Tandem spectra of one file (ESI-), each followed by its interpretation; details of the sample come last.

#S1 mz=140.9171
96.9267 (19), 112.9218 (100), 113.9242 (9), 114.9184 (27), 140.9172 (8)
Reads as inorganic or metal-containing ion. (p = 0.80). Observed at 17 s. Collision energy 40.

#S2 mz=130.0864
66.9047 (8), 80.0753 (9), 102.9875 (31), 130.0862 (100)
Tentative composition C6H12NO2-. Observed at 17 s. Collision energy 40.

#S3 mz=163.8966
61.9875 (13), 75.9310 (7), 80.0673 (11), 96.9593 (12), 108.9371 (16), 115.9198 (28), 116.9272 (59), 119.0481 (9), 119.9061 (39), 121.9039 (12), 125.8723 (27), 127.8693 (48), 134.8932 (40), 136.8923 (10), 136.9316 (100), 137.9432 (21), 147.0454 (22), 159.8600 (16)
Reads as inorganic or metal-containing ion. (p = 0.80). Observed at 17 s. Collision energy 40.

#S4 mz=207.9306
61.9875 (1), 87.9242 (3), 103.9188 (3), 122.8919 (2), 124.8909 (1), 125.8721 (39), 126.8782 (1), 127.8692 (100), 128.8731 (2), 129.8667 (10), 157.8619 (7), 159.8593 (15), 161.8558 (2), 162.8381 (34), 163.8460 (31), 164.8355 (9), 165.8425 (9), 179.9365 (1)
Reads as inorganic or metal-containing ion. (p = 0.80) The spectrum may be mixed. Observed at 18 s. Collision energy 40.

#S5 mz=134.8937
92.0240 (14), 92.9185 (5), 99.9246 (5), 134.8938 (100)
Reads as inorganic or metal-containing ion. A better scan would help confirm this. (p = 0.78). Observed at 18 s. Collision energy 40.

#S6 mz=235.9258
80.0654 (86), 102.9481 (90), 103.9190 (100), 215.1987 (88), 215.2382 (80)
Reads as inorganic or metal-containing ion. A better scan would help confirm this. (p = 0.78). Observed at 18 s. Collision energy 40.

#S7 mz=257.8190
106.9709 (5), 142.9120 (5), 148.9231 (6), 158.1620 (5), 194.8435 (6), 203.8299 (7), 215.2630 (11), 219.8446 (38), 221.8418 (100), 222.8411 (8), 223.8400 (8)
Reads as inorganic or metal-containing ion. (p = 0.80). Observed at 18 s. Collision energy 40.

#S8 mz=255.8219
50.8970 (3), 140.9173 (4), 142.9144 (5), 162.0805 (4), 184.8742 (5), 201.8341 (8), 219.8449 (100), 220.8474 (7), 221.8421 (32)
Reads as inorganic or metal-containing ion. (p = 0.80). Observed at 18 s. Collision energy 40.

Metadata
Organism: Homo sapiens
Acquired on: Thermo Orbitrap Exploris 120
Material: whole blood
Method: negative ion mode, C18
This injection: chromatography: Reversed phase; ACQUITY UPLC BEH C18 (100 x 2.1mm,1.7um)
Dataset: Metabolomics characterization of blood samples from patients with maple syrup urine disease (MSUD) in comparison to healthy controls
